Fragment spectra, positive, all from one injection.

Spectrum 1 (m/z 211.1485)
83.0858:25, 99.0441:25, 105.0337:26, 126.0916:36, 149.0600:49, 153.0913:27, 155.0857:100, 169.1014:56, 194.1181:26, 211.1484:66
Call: Ion formula probably C16H19+. A better scan would help confirm this. Estimated probability 0.79. Eluted at 185 s.
Peak assignments: 211.1484 = C16H19+ (precursor) | 169.1014 = C13H13+ (loss of C3H6) | 155.0857 = C12H11+ (loss of C4H8) | 83.0858 = C6H11+ (loss of C10H8)

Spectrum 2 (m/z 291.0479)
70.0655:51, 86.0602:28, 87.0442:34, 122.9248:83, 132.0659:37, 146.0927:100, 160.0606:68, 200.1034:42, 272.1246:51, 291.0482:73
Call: By mass alone: 160.0606 C6H10NO4+, 132.0659 C5H10NO3+, 87.0442 C4H7O2+, 86.0602 C4H8NO+, 70.0655 C4H8N+. Often a marker: 70.0655 (proline immonium); isomers are possible. Eluted at 17 s.

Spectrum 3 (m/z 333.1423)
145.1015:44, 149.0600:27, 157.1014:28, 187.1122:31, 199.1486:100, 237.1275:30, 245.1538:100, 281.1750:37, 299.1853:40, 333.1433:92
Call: By mass alone: 145.1015 C11H13+. Eluted at 187 s.

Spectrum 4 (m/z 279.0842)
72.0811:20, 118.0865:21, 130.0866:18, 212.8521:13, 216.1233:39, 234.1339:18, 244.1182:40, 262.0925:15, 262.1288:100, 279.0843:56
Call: By mass alone: 130.0866 C6H12NO2+, 118.0865 C5H12NO2+, 72.0811 C4H10N+. Eluted at 17 s.

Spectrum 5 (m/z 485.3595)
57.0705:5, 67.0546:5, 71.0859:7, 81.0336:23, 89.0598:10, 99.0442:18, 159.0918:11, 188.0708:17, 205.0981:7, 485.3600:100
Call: Ion formula probably C29H50NaO4+. This ion alone may not settle the call. Estimated probability 0.73. Eluted at 360 s.
Peak assignments: 485.3600 = C29H50NaO4+ (precursor) | 99.0442 = C5H7O2+ | 81.0336 = C5H5O+ | 71.0859 = C5H11+ | 67.0546 = C5H7+ | 57.0705 = C4H9+

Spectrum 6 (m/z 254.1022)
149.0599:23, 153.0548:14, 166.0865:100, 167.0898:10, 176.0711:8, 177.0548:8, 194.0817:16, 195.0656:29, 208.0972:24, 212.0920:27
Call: [M+H]+ of C12H15NO5; a weak lead is N-Acetylvanilalanine, COc1cc(CC(NC(C)=O)C(=O)O)ccc1O or something close to it. Estimated probability 0.51. Eluted at 121 s.
Possible structures for C12H15NO5 [M+H]+ (probability): N-Acetylvanilalanine, COc1cc(CC(NC(C)=O)C(=O)O)ccc1O 0.23 | something else 0.77
Peak assignments: 212.0920 = C10H14NO4+ (loss of C2H2O) | 208.0972 = C11H14NO3+ (loss of CH2O2) | 195.0656 = C10H11O4+ (loss of C2H5NO) | 194.0817 = C10H12NO3+ (loss of C2H4O2) | 177.0548 = C10H9O3+ (loss of C2H7NO2) | 176.0711 = C10H10NO2+ (loss of C2H6O3) | 166.0865 = C9H12NO2+ (loss of C3H4O3) | 153.0548 = C8H9O3+ (loss of C4H7NO2) | 149.0599 = C9H9O2+ (loss of C3H7NO3)

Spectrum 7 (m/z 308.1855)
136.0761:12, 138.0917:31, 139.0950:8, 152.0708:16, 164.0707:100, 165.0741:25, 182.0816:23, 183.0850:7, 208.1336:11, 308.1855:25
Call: C17H26NO4+; most likely C17H25NO4 as [M+H]+. No structure assigned. Estimated probability 0.82. Eluted at 170 s.
Peak assignments: 308.1855 = C17H26NO4+ (precursor) | 208.1336 = C12H18NO2+ (loss of C5H8O2) | 182.0816 = C9H12NO3+ (loss of C8H14O) | 164.0707 = C9H10NO2+ (loss of C8H16O2) | 152.0708 = C8H10NO2+ (loss of C9H16O2) | 138.0917 = C8H12NO+ (loss of C9H14O3) | 136.0761 = C8H10NO+ (loss of C9H16O3)

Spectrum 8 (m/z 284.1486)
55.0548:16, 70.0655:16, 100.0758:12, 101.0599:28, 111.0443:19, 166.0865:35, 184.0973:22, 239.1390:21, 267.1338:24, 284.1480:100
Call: By mass alone: 111.0443 C6H7O2+, 101.0599 C5H9O2+, 100.0758 C5H10NO+, 70.0655 C4H8N+, 55.0548 C4H7+. Often a marker: 70.0655 (proline immonium); isomers are possible. Eluted at 32 s.

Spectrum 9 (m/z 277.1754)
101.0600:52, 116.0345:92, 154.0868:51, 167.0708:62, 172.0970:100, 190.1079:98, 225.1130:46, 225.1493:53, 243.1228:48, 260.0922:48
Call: By mass alone: 172.0970 C8H14NO3+, 116.0345 C4H6NO3+, 101.0600 C5H9O2+. Candidate ion formulas, none certain: C12H25N2O5+, score 0.11. Eluted at 125 s.

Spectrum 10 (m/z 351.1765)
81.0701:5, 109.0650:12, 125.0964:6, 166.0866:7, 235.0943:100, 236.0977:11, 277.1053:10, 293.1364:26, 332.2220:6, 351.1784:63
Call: C17H28NaO6+; most likely C17H28O6 as [M+Na]+. No structure assigned. Estimated probability 0.85. Eluted at 197 s.
Peak assignments: 351.1784 = C17H28NaO6+ (precursor) | 293.1364 = C14H22NaO5+ (loss of C3H6O) | 277.1053 = C13H18NaO5+ (loss of C4H10O) | 235.0943 = C11H16NaO4+ (loss of C6H12O2) | 125.0964 = C8H13O+ | 109.0650 = C7H9O+ | 81.0701 = C6H9+

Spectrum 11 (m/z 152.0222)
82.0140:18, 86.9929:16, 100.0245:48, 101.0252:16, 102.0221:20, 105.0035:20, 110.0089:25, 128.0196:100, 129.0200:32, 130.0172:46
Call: Unknown. Eluted at 17 s.

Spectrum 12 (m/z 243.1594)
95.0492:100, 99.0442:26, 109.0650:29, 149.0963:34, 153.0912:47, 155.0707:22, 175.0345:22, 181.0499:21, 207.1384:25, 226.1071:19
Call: C13H23O4+; most likely C13H22O4 as [M+H]+. No structure assigned. Estimated probability 0.85. Eluted at 90 s.
Peak assignments: 207.1384 = C13H19O2+ (loss of 2 H2O) | 155.0707 = C8H11O3+ (loss of C5H12O) | 153.0912 = C9H13O2+ (loss of C4H10O2) | 149.0963 = C10H13O+ (loss of C3H10O3) | 109.0650 = C7H9O+ (loss of C6H14O3) | 99.0442 = C5H7O2+ (loss of C8H16O2) | 95.0492 = C6H7O+ (loss of C7H16O3)

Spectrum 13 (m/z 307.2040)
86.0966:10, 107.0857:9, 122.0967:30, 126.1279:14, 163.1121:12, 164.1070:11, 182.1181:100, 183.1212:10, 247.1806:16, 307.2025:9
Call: By mass alone: 163.1121 C11H15O+, 126.1279 C8H16N+, 107.0857 C8H11+, 86.0966 C5H12N+. Eluted at 222 s.

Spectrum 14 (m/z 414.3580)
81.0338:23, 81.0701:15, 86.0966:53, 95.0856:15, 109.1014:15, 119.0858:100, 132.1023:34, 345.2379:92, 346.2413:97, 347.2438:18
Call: Ion formula C24H48NO4+; adduct and structure open. A better scan would help confirm this. Estimated probability 0.92. Eluted at 361 s.
Peak assignments: 132.1023 = C6H14NO2+ | 119.0858 = C9H11+ | 109.1014 = C8H13+ | 95.0856 = C7H11+ | 86.0966 = C5H12N+ | 81.0701 = C6H9+ | 81.0338 = C5H5O+

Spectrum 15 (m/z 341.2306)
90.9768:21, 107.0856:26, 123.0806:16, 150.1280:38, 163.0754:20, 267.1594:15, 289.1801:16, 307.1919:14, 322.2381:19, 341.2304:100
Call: By mass alone: 150.1280 C10H16N+, 123.0806 C8H11O+, 107.0856 C8H11+. Eluted at 245 s.

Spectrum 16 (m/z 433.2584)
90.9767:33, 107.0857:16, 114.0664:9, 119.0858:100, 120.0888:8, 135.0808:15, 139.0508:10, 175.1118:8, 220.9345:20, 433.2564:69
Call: By mass alone: 139.0508 C6H7N2O2+, 135.0808 C9H11O+, 119.0858 C9H11+, 114.0664 C4H8N3O+, 107.0857 C8H11+. Eluted at 312 s.

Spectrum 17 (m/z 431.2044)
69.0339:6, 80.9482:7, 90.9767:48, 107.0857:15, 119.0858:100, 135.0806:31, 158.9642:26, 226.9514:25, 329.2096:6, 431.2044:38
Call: C22H32NaO7+; most likely C22H32O7 as [M+Na]+. No structure assigned. This ion alone may not settle the call. Estimated probability 0.81. Eluted at 310 s.
Peak assignments: 431.2044 = C22H32NaO7+ (precursor) | 329.2096 = C19H30NaO3+ (loss of C3H2O4) | 135.0806 = C9H11O+ | 119.0858 = C9H11+ | 107.0857 = C8H11+ | 69.0339 = C4H5O+

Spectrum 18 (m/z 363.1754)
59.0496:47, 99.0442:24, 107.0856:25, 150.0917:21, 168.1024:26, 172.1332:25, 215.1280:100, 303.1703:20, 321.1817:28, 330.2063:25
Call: By mass alone: 172.1332 C9H18NO2+, 168.1024 C9H14NO2+, 150.0917 C9H12NO+, 107.0856 C8H11+, 99.0442 C5H7O2+, 59.0496 C3H7O+. Eluted at 203 s.

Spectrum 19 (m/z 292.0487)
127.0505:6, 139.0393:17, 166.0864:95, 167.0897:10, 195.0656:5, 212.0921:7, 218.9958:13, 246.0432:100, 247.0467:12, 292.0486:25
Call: [M+H]+ of C10H13NO7S; a weak lead is a-Methyldopa mono-O-sulfate, CC(N)(Cc1ccc(O)c(OS(=O)(=O)O)c1)C(=O)O or something close to it. Estimated probability 0.51. Eluted at 30 s.
Possible structures for C10H13NO7S [M+H]+ (probability): a-Methyldopa mono-O-sulfate, CC(N)(Cc1ccc(O)c(OS(=O)(=O)O)c1)C(=O)O 0.39 | something else 0.61
Peak assignments: 292.0486 = C10H14NO7S+ (precursor) | 246.0432 = C9H12NO5S+ (loss of CH2O2) | 218.9958 = C7H7O6S+ (loss of C3H7NO) | 212.0921 = C10H14NO4+ (loss of SO3) | 195.0656 = C10H11O4+ (loss of H3NO3S) | 166.0864 = C9H12NO2+ (loss of CH2O5S) | 139.0393 = C7H7O3+ (loss of C3H7NO4S)

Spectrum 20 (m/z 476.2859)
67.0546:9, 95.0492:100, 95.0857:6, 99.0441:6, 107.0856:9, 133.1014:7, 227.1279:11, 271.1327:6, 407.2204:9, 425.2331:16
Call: By mass alone: 133.1014 C10H13+, 107.0856 C8H11+, 99.0441 C5H7O2+, 95.0857 C7H11+, 95.0492 C6H7O+, 67.0546 C5H7+. Eluted at 233 s.

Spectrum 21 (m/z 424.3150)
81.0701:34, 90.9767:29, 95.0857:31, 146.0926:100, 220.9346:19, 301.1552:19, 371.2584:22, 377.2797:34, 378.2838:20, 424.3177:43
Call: By mass alone: 146.0926 C5H12N3O2+, 95.0857 C7H11+, 81.0701 C6H9+. Eluted at 261 s.

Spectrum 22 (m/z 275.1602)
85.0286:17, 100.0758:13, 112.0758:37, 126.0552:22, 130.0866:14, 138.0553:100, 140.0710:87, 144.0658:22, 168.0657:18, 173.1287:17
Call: C12H23N2O5+; most likely C12H22N2O5 as [M+H]+. No structure assigned. Estimated probability 0.81. Eluted at 30 s.
Peak assignments: 173.1287 = C8H17N2O2+ (loss of C4H6O3) | 144.0658 = C6H10NO3+ (loss of C6H13NO2) | 140.0710 = C7H10NO2+ (loss of C5H13NO3) | 138.0553 = C7H8NO2+ (loss of C5H15NO3) | 130.0866 = C6H12NO2+ (loss of C6H11NO3) | 126.0552 = C6H8NO2+ (loss of C6H15NO3) | 112.0758 = C6H10NO+ (loss of C6H13NO4) | 100.0758 = C5H10NO+ (loss of C7H13NO4) | 85.0286 = C4H5O2+ (loss of C8H18N2O3)

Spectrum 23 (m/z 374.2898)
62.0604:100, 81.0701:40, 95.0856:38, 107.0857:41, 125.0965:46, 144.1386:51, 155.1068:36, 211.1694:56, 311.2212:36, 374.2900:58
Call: Ion formula probably C20H40NO5+. A better scan would help confirm this. Estimated probability 0.89. Eluted at 210 s.
Peak assignments: 374.2900 = C20H40NO5+ (precursor) | 311.2212 = C18H31O4+ (loss of C2H9NO) | 211.1694 = C13H23O2+ (loss of C7H17NO3) | 155.1068 = C9H15O2+ | 125.0965 = C8H13O+ | 107.0857 = C8H11+ | 95.0856 = C7H11+ | 81.0701 = C6H9+

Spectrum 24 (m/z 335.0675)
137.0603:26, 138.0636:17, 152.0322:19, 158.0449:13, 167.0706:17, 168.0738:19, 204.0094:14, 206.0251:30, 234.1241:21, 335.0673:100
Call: [M+Na]+ of C13H16N2O5S, probably Acetaminophen mercapturate, CC(=O)Nc1ccc(O)c(SCC(NC(C)=O)C(=O)O)c1. Class: Carboxylic acids and derivatives. Estimated probability 0.71. Eluted at 119 s.
Possible structures for C13H16N2O5S [M+Na]+ (probability): Acetaminophen mercapturate, CC(=O)Nc1ccc(O)c(SCC(NC(C)=O)C(=O)O)c1 0.71 | something else 0.29
Peak assignments: 335.0673 = C13H16N2NaO5S+ (precursor) | 206.0251 = C8H9NNaO2S+ (loss of C5H7NO3) | 204.0094 = C8H7NNaO2S+ (loss of C5H9NO3) | 167.0706 = C9H11O3+ (loss of C4H5N2NaO2S) | 158.0449 = C6H8NO4+ (loss of C7H8NNaOS) | 152.0322 = C5H7NNaO3+ (loss of C8H9NO2S) | 137.0603 = C8H9O2+ (loss of C5H7N2NaO3S)

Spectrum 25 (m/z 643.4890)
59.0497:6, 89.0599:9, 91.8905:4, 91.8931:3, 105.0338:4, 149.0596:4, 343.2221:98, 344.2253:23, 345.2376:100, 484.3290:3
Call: By mass alone: 89.0599 C4H9O2+, 59.0497 C3H7O+. Eluted at 363 s.

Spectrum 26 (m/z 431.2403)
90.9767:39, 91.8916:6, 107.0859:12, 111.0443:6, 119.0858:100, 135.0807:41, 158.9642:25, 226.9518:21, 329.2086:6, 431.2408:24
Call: By mass alone: 135.0807 C9H11O+, 119.0858 C9H11+, 111.0443 C6H7O2+, 107.0859 C8H11+. Eluted at 307 s.

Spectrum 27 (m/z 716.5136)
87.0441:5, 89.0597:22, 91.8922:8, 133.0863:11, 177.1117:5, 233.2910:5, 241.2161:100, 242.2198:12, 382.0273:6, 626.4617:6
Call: By mass alone: 133.0863 C6H13O3+, 89.0597 C4H9O2+, 87.0441 C4H7O2+. Often a marker: 89.0597 (polyethylene glycol unit); isomers are possible. Eluted at 345 s.

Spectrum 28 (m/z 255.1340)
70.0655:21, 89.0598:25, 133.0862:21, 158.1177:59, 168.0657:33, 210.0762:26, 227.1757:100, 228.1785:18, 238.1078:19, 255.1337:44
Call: C12H19N2O4+; most likely C12H18N2O4 as [M+H]+. No structure assigned. Estimated probability 0.73. Eluted at 118 s.
Peak assignments: 255.1337 = C12H19N2O4+ (precursor) | 238.1078 = C12H16NO4+ (loss of NH3) | 210.0762 = C10H12NO4+ (loss of C2H7N) | 168.0657 = C8H10NO3+ (loss of C4H9NO) | 158.1177 = C8H16NO2+ (loss of C4H3NO2) | 133.0862 = C6H13O3+ (loss of C6H6N2O) | 89.0598 = C4H9O2+ (loss of C8H10N2O2) | 70.0655 = C4H8N+ (loss of C8H11NO4)

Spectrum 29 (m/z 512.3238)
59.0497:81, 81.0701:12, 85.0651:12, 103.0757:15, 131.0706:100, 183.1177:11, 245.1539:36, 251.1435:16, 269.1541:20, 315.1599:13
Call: By mass alone: 131.0706 C6H11O3+, 103.0757 C5H11O2+, 85.0651 C5H9O+, 81.0701 C6H9+, 59.0497 C3H7O+. Eluted at 241 s.

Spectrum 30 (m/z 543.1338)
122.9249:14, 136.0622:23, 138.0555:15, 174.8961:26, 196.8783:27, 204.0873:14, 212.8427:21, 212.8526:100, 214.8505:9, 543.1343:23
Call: By mass alone: 138.0555 C7H8NO2+, 136.0622 C5H6N5+. Often a marker: 136.0622 (protonated adenine); isomers are possible. Eluted at 15 s.

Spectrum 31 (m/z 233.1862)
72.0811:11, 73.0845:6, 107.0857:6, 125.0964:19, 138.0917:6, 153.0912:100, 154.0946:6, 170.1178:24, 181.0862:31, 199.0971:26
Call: Ion formula probably C11H25N2O3+. This ion alone may not settle the call. Some main peaks are unassigned, so the spectrum may be mixed. Eluted at 154 s.

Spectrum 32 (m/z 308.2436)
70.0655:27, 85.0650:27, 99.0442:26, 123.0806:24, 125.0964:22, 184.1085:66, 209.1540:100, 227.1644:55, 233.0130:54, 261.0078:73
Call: By mass alone: 99.0442 C5H7O2+, 85.0650 C5H9O+, 70.0655 C4H8N+. Often a marker: 70.0655 (proline immonium); isomers are possible. Eluted at 118 s.

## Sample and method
Species: Homo sapiens
Mass spectrometer: Q Exactive
Study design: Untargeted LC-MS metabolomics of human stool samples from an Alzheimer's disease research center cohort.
Material: stool
Data set: U19 Stanford ADRC Samples
